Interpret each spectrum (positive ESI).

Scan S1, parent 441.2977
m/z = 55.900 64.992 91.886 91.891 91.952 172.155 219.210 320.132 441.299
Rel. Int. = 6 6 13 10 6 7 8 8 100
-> Composition C26H42NaO4+; not identified further. This ion alone may not settle the call. RT 794 s.

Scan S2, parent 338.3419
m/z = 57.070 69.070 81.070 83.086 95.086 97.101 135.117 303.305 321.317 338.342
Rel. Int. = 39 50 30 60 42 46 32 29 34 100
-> Ion C22H44NO+, likely [M+H]+ of C22H43NO; structure open. Likely class: Fatty Acyls. Estimated probability 0.94. RT 841 s.
Peak assignments: m/z 57.070 C4H9+; m/z 69.070 C5H9+; m/z 81.070 C6H9+; m/z 83.086 C6H11+; m/z 95.086 C7H11+; m/z 97.101 C7H13+; m/z 135.117 C10H15+; m/z 303.305 C22H39+ loss of H2O + NH3; m/z 321.317 C22H41O+ loss of NH3; m/z 338.342 C22H44NO+ (precursor)

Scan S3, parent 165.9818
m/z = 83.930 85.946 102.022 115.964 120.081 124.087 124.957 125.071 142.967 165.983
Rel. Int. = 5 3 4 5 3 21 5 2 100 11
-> Reads as inorganic or metal-containing ion. Estimated probability 0.80. RT 842 s.

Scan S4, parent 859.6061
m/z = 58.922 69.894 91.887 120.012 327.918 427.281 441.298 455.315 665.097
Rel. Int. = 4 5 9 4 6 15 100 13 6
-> Ion formula probably C52H84NaO8+. This scan alone may not settle the call. Estimated probability 0.78. RT 783 s.
Peak assignments: m/z 427.281 C25H40NaO4+; m/z 441.298 C26H42NaO4+

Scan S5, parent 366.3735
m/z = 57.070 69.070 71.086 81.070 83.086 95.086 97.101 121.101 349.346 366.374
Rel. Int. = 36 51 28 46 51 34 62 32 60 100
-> Ion C24H48NO+, likely [M+H]+ of C24H47NO; structure open. Likely class: Fatty Acyls. Estimated probability 0.95. RT 812 s.
Peak assignments: m/z 57.070 C4H9+; m/z 69.070 C5H9+; m/z 71.086 C5H11+; m/z 81.070 C6H9+; m/z 83.086 C6H11+; m/z 95.086 C7H11+; m/z 97.101 C7H13+; m/z 121.101 C9H13+; m/z 349.346 C24H45O+ loss of NH3; m/z 366.374 C24H48NO+ (precursor)

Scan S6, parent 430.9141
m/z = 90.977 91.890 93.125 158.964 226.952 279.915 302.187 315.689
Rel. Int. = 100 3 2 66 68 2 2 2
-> Probably not a sample metabolite as such: salt cluster ion, C6H6O12Na7+. Estimated probability 0.84. RT 836 s.

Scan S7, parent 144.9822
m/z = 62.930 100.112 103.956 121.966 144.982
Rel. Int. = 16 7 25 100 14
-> Reads as inorganic or metal-containing ion. Estimated probability 0.80. RT 792 s.

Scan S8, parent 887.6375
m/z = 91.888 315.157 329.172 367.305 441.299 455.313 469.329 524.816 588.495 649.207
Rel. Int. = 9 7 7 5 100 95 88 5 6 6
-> Ion formula probably C54H88NaO8+. Estimated probability 0.52. RT 792 s.
Peak assignments: m/z 315.157 C17H24NaO4+; m/z 455.313 C27H44NaO4+; m/z 469.329 C28H46NaO4+

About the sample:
Acquired on: Q Exactive
Extract: methanol-water 4:1
Method: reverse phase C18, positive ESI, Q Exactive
Material: Burger
Data set: Burger ingredients common human diet
Repository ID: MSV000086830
